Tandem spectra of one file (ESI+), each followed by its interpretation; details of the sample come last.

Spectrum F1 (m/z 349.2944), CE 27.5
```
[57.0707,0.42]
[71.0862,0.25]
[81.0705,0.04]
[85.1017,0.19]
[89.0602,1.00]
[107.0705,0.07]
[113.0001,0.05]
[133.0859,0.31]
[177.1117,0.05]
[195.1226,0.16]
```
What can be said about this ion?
Likely 2-[2-[2-(2-undecoxyethoxy)ethoxy]ethoxy]ethanol, CCCCCCCCCCCOCCOCCOCCOCCO or a close isomer (C19H40O5, [M+H]+). Likely class: Organooxygen compounds. Estimated probability 0.71.
Candidates for C19H40O5 [M+H]+, with the chance of each: 71% 2-[2-[2-(2-undecoxyethoxy)ethoxy]ethoxy]ethanol, CCCCCCCCCCCOCCOCCOCCOCCO; 29% none of these
Peak formulas, by exact mass: 195.1226 C8H19O5+ loss of C11H22; 107.0705 C4H11O3+; 85.1017 C6H13+; 81.0705 C6H9+; 71.0862 C5H11+; 57.0707 C4H9+

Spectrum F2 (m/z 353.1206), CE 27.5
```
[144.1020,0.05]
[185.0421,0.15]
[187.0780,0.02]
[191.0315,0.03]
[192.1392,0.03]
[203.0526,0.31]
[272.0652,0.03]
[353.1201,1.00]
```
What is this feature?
C15H22NaO8+; most likely C15H22O8 as [M+Na]+. No structure assigned. Estimated probability 0.78.
Peak formulas, by exact mass: 353.1201 C15H22NaO8+ precursor; 203.0526 C6H12NaO6+ loss of C9H10O2; 191.0315 C8H8NaO4+ loss of C7H14O4; 185.0421 C6H10NaO5+ loss of C9H12O3

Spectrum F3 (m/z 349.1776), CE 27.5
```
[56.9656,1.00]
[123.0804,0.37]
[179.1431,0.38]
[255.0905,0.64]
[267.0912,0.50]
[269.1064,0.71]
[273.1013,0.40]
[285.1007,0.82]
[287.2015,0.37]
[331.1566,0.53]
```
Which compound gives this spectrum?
Likely metal adduct ion. Estimated probability 0.51.

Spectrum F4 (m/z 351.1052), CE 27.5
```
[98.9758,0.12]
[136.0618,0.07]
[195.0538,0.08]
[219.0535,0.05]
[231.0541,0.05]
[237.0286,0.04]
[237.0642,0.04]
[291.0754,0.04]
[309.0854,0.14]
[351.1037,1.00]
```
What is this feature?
By mass alone: 136.0618 C5H6N5+. Possible markers: 136.0618 (protonated adenine).

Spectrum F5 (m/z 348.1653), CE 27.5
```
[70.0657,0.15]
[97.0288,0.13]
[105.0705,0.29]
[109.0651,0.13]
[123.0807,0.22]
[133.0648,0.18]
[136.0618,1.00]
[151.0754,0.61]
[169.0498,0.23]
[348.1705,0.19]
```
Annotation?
Best ion formula, uncertain: C15H26NO8+. Estimated probability 0.81.
Candidates for C15H22O8 [M+NH4]+, with the chance of each: 15% Bartsioside, OCC1=CCC2C=COC(OC3OC(CO)C(O)C(O)C3O)C12; 5% C=C1C(O)CC2C=COC(OC3OC(CO)C(O)C(O)C3O)C12; 80% none of these
Peak formulas, by exact mass: 169.0498 C8H9O4+ loss of C7H17NO4; 151.0754 C9H11O2+ loss of C6H15NO6; 133.0648 C9H9O+; 123.0807 C8H11O+; 109.0651 C7H9O+; 105.0705 C8H9+; 97.0288 C5H5O2+

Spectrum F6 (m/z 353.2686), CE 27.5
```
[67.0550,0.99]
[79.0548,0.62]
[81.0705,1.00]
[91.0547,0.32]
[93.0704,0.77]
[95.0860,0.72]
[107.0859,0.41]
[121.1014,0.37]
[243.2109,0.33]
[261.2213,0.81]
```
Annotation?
Tentatively the lipid MG 18:3 (C21H36O4, [M+H]+). Estimated probability 0.57.
Peak formulas, by exact mass: 261.2213 C18H29O+ loss of C3H8O3; 243.2109 C18H27+ loss of C3H10O4; 121.1014 C9H13+; 107.0859 C8H11+; 95.0860 C7H11+; 93.0704 C7H9+; 91.0547 C7H7+; 81.0705 C6H9+; 79.0548 C6H7+; 67.0550 C5H7+

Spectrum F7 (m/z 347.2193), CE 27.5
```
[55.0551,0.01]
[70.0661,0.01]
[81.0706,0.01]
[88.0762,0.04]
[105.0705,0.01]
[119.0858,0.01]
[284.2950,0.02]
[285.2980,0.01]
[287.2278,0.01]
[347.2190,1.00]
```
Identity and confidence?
By mass alone: 119.0858 C9H11+, 105.0705 C8H9+, 88.0762 C4H10NO+, 81.0706 C6H9+.

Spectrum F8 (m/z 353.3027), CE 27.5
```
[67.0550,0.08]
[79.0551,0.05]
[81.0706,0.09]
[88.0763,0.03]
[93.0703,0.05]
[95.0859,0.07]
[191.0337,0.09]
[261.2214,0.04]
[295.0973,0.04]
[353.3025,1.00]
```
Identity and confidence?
By mass alone: 95.0859 C7H11+, 93.0703 C7H9+, 88.0763 C4H10NO+.

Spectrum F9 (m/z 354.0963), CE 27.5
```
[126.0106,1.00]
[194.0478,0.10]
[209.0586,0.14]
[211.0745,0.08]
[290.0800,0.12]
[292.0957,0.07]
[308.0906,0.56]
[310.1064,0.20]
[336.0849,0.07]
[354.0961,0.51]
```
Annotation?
Mass differences fit CO2 to 310.1064, CH2O2 to 308.0906, CH2O2 + H2O to 290.0800.

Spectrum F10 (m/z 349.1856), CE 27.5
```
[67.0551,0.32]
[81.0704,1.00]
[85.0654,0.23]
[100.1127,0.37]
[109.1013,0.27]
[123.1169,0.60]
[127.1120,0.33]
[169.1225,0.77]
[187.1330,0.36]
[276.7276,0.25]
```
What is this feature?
C16H29O8+; most likely C16H28O8 as [M+H]+. No structure assigned. Estimated probability 0.78.
Peak formulas, by exact mass: 187.1330 C10H19O3+ loss of C6H10O5; 169.1225 C10H17O2+ loss of C6H12O6; 127.1120 C8H15O+; 123.1169 C9H15+; 109.1013 C8H13+; 85.0654 C5H9O+; 81.0704 C6H9+; 67.0551 C5H7+

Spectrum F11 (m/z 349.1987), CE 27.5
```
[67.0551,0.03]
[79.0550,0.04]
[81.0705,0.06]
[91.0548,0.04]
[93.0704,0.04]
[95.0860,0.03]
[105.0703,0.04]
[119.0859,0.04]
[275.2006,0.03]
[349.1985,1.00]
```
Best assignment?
C18H30NaO5+; most likely C18H30O5 as [M+Na]+. No structure assigned. Estimated probability 0.81.
Peak formulas, by exact mass: 349.1985 C18H30NaO5+ precursor; 275.2006 C18H27O2+ loss of H3NaO3; 119.0859 C9H11+; 105.0703 C8H9+; 95.0860 C7H11+; 93.0704 C7H9+; 91.0548 C7H7+; 81.0705 C6H9+; 79.0550 C6H7+; 67.0551 C5H7+

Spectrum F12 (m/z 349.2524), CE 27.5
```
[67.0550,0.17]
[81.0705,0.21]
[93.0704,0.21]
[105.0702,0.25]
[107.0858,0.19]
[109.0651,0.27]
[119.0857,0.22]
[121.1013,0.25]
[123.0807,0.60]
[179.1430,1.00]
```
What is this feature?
Candidate ion formulas, none certain: C25H33O+ 0.85. Assuming C25H33O+: fragment formulas: 179.1430 C12H19O+, 123.0807 C8H11O+, 121.1013 C9H13+, 119.0857 C9H11+, 109.0651 C7H9O+, 107.0858 C8H11+, 105.0702 C8H9+, 93.0704 C7H9+, 81.0705 C6H9+, 67.0550 C5H7+. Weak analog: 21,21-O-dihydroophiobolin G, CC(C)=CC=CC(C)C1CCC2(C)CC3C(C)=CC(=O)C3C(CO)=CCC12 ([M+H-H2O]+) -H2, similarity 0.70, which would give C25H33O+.

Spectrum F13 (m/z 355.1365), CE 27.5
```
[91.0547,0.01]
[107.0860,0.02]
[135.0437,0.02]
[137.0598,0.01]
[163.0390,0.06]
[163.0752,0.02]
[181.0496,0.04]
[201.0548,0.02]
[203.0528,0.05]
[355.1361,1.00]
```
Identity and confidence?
By mass alone: 107.0860 C8H11+, 91.0547 C7H7+. Possible markers: 91.0547 (benzyl or tropylium). Candidate ion formulas, none certain: C15H24NaO8+ 0.36.

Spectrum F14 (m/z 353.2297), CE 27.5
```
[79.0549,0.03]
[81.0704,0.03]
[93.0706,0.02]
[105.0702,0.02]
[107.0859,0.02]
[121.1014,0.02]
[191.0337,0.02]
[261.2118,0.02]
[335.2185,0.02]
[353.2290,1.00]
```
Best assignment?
Best ion formula, uncertain: C18H34NaO5+. Estimated probability 0.62.
Peak formulas, by exact mass: 353.2290 C18H34NaO5+ precursor; 121.1014 C9H13+; 107.0859 C8H11+; 105.0702 C8H9+; 93.0706 C7H9+; 81.0704 C6H9+; 79.0549 C6H7+

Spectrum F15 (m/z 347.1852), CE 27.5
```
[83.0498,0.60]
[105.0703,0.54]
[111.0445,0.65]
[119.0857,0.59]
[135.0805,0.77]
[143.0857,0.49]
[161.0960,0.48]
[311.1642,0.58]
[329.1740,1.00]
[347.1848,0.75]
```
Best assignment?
Ion formula C20H27O5+; adduct and structure open. Estimated probability 0.99.
Peak formulas, by exact mass: 347.1848 C20H27O5+ precursor; 311.1642 C20H23O3+ loss of 2 H2O; 161.0960 C11H13O+ loss of C9H14O4; 143.0857 C11H11+; 135.0805 C9H11O+; 119.0857 C9H11+; 111.0445 C6H7O2+; 105.0703 C8H9+; 83.0498 C5H7O+

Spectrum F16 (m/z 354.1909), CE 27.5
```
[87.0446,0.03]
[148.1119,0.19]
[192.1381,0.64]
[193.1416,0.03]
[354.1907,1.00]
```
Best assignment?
Best ion formula, uncertain: C18H28NO6+. Estimated probability 0.81.
Peak formulas, by exact mass: 354.1907 C18H28NO6+ precursor; 192.1381 C12H18NO+ loss of C6H10O5; 148.1119 C10H14N+; 87.0446 C4H7O2+

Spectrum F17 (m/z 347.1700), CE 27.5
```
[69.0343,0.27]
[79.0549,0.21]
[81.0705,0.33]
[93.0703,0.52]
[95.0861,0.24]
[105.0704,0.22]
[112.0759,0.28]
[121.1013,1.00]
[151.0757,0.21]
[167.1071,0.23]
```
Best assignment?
C16H27O8+; most likely C16H26O8 as [M+H]+. No structure assigned. Estimated probability 0.76.
Candidates for C16H26O8 [M+H]+, with the chance of each: 10% CC(=CCO)CCC=C(C)C(=O)OC1OC(CO)C(O)C(O)C1O; 6% CC(=CCO)CCC=C(C)C(=O)OCC1OC(O)C(O)C(O)C1O; 5% CC(=CCOC1OC(CO)C(O)C(O)C1O)CCC=C(C)C(=O)O; 3% Glucosyl 6-hydroxy-2,6-dimethyl-2E,7-octadienoate, C=CC(C)(O)CCC=C(C)C(=O)OC1OC(CO)C(O)C(O)C1O; 76% none of these
Peak formulas, by exact mass: 167.1071 C10H15O2+ loss of C6H12O6; 151.0757 C9H11O2+ loss of C7H16O6; 121.1013 C9H13+; 105.0704 C8H9+; 95.0861 C7H11+; 93.0703 C7H9+; 81.0705 C6H9+; 79.0549 C6H7+; 69.0343 C4H5O+

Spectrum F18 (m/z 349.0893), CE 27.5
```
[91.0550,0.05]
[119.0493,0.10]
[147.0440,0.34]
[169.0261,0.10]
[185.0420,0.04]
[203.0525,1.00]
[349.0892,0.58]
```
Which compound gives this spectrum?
C15H18NaO8+; most likely C15H18O8 as [M+Na]+. No structure assigned. Estimated probability 0.81.
Peak formulas, by exact mass: 349.0892 C15H18NaO8+ precursor; 203.0525 C6H12NaO6+ loss of C9H6O2; 185.0420 C6H10NaO5+ loss of C9H8O3; 169.0261 C9H6NaO2+ loss of C6H12O6; 147.0440 C9H7O2+; 119.0493 C8H7O+; 91.0550 C7H7+

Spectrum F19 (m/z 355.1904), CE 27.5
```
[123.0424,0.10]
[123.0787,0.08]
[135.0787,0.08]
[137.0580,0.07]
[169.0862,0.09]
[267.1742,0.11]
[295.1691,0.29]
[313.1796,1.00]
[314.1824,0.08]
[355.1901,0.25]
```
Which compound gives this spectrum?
C22H27O4+; most likely C22H26O4 as [M+H]+. No structure assigned. Estimated probability 0.76.
Candidates for C22H26O4 [M+H]+, with the chance of each: 9% CC(=O)OC1=CCC2C3CCc4cc(OC(C)=O)ccc4C3CCC12C; 9% C#CC1(OC(C)=O)CCC2C3CC(=O)C4=CC(=O)CCC4C3CCC21C; 82% none of these
Peak formulas, by exact mass: 355.1901 C22H27O4+ precursor; 313.1796 C20H25O3+ loss of C2H2O; 295.1691 C20H23O2+ loss of C2H4O2; 267.1742 C19H23O+ loss of C3H4O3; 169.0862 C9H13O3+ loss of C13H14O

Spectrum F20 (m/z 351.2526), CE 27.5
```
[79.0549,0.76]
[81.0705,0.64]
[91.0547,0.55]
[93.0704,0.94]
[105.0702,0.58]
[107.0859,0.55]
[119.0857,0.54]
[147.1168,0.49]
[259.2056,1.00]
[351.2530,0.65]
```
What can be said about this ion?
C21H35O4+; most likely C21H34O4 as [M+H]+. No structure assigned. Estimated probability 0.93.
Peak formulas, by exact mass: 351.2530 C21H35O4+ precursor; 259.2056 C18H27O+ loss of C3H8O3; 147.1168 C11H15+; 119.0857 C9H11+; 107.0859 C8H11+; 105.0702 C8H9+; 93.0704 C7H9+; 91.0547 C7H7+; 81.0705 C6H9+; 79.0549 C6H7+

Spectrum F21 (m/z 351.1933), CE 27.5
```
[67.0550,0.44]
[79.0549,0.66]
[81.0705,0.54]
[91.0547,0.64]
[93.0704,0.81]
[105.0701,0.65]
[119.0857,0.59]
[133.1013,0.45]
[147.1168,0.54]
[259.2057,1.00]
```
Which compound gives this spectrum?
By mass alone: 147.1168 C11H15+, 133.1013 C10H13+, 119.0857 C9H11+, 105.0701 C8H9+, 93.0704 C7H9+, 91.0547 C7H7+, 81.0705 C6H9+, 79.0549 C6H7+. Possible markers: 91.0547 (benzyl or tropylium). Candidate ion formulas, none certain: C21H28NaO3+ 0.23. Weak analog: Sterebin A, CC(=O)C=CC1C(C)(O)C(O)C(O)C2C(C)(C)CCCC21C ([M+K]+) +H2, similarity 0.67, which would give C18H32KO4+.

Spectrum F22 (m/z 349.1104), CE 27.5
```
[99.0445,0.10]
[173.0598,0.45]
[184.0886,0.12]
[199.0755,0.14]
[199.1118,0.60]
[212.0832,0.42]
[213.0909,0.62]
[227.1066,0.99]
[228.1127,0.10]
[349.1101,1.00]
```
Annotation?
C18H21O5S+; most likely C18H20O5S as [M+H]+. No structure assigned. Estimated probability 0.82.
Candidates for C18H20O5S [M+H]+, with the chance of each: 46% CC12CCC3C(=CCc4cc(OS(=O)(=O)O)ccc43)C1CCC2=O; 4% CC12CCC3=C(CCc4cc(OS(=O)(=O)O)ccc43)C1CCC2=O; 50% none of these
Peak formulas, by exact mass: 349.1101 C18H21O5S+ precursor; 227.1066 C15H15O2+ loss of C3H6O3S; 213.0909 C14H13O2+ loss of C4H8O3S; 212.0832 C14H12O2+•; 199.1118 C14H15O+ loss of C4H6O4S; 199.0755 C13H11O2+ loss of C5H10O3S; 184.0886 C13H12O+•; 173.0598 C11H9O2+ loss of C7H12O3S; 99.0445 C5H7O2+

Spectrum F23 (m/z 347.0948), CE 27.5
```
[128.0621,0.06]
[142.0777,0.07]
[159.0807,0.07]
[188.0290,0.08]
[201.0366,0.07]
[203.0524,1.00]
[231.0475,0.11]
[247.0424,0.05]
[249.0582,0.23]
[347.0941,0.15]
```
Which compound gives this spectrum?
Candidate ion formulas, none certain: C18H19O5S+ 0.65; C12H20NaO10+ 0.35. The first would be C18H18O5S as [M+H]+. Assuming C18H19O5S+: peaks explained: 249.0582 C13H13O3S+, 247.0424 C13H11O3S+, 231.0475 C13H11O2S+, 203.0524 C12H11OS+, 201.0366 C12H9OS+, 159.0807 C11H11O+.

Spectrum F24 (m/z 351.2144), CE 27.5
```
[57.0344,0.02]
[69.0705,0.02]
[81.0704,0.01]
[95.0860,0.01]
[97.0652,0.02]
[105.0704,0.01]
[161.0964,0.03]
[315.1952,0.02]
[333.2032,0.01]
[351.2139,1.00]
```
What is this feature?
Best ion formula, uncertain: C18H32NaO5+. This spectrum alone may not be enough to confirm it. Estimated probability 0.66.
Peak formulas, by exact mass: 351.2139 C18H32NaO5+ precursor; 333.2032 C18H30NaO4+ loss of H2O; 161.0964 C11H13O+ loss of C7H19NaO4; 105.0704 C8H9+; 97.0652 C6H9O+; 95.0860 C7H11+; 81.0704 C6H9+; 69.0705 C5H9+; 57.0344 C3H5O+

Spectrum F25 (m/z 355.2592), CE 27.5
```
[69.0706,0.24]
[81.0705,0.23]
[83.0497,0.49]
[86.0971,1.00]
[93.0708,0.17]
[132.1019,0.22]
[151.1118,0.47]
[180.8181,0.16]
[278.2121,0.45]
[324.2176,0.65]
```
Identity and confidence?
C19H35N2O4+; most likely C19H31NO4 as [M+NH4]+. No structure assigned. Estimated probability 0.70.
Candidates for C19H31NO4 [M+NH4]+, with the chance of each: 12% CCC=CCC1C(=O)CCC1CC(=O)NC(C(=O)OC)C(C)CC (in silico); 88% none of these
Peak formulas, by exact mass: 324.2176 C18H30NO4+ loss of CH5N; 278.2121 C17H28NO2+ loss of C2H7NO2; 151.1118 C10H15O+; 132.1019 C6H14NO2+; 93.0708 C7H9+; 86.0971 C5H12N+; 83.0497 C5H7O+; 81.0705 C6H9+; 69.0706 C5H9+

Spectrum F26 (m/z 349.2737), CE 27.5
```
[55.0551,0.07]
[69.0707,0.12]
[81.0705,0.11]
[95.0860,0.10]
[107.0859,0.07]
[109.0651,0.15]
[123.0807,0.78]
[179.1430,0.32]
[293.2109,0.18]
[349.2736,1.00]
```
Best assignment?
Tentatively 12,15-Epoxy-13,14-dimethyleicosa-10,12,14-trienoic acid, CCCCCc1oc(C=CCCCCCCCCC(=O)O)c(C)c1C or a related isomer (C22H36O3, [M+H]+). Estimated probability 0.53.
Candidates for C22H36O3 [M+H]+, with the chance of each: 53% 12,15-Epoxy-13,14-dimethyleicosa-10,12,14-trienoic acid, CCCCCc1oc(C=CCCCCCCCCC(=O)O)c(C)c1C; 47% none of these
Peak formulas, by exact mass: 349.2736 C22H37O3+ precursor; 293.2109 C18H29O3+ loss of C4H8; 179.1430 C12H19O+ loss of C10H18O2; 123.0807 C8H11O+; 109.0651 C7H9O+; 107.0859 C8H11+; 95.0860 C7H11+; 81.0705 C6H9+; 69.0707 C5H9+; 55.0551 C4H7+

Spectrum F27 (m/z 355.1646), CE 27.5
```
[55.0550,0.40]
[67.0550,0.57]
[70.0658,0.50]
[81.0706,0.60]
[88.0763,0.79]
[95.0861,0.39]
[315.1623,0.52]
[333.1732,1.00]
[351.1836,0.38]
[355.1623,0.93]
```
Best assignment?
By mass alone: 95.0861 C7H11+, 88.0763 C4H10NO+.

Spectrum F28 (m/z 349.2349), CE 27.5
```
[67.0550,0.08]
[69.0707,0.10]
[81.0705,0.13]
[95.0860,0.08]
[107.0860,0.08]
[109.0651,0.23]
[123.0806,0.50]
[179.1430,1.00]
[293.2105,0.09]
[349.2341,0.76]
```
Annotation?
Best ion formula, uncertain: C19H34NaO4+. Estimated probability 0.52.
Peak formulas, by exact mass: 349.2341 C19H34NaO4+ precursor; 179.1430 C12H19O+ loss of C7H15NaO3; 123.0806 C8H11O+; 109.0651 C7H9O+; 107.0860 C8H11+; 95.0860 C7H11+; 81.0705 C6H9+; 69.0707 C5H9+; 67.0550 C5H7+

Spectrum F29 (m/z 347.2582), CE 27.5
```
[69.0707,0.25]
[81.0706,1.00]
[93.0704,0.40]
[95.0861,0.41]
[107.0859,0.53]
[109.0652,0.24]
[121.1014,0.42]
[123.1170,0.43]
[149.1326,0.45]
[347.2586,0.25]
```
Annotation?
By mass alone: 149.1326 C11H17+, 123.1170 C9H15+, 121.1014 C9H13+, 109.0652 C7H9O+, 107.0859 C8H11+, 95.0861 C7H11+, 93.0704 C7H9+, 81.0706 C6H9+.

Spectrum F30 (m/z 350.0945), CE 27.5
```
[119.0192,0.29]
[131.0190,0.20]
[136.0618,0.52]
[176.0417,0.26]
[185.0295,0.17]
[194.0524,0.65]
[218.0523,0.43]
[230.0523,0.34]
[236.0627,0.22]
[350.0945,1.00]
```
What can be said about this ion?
Mass differences fit C5H8O4 to 218.0523. By mass alone: 136.0618 C5H6N5+. Possible markers: 136.0618 (protonated adenine). Candidate ion formulas, none certain: C10H16N5O9+ 0.31.

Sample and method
Species named by the depositors: Leonurus japonicus
Acquired on: Q Exactive
Project: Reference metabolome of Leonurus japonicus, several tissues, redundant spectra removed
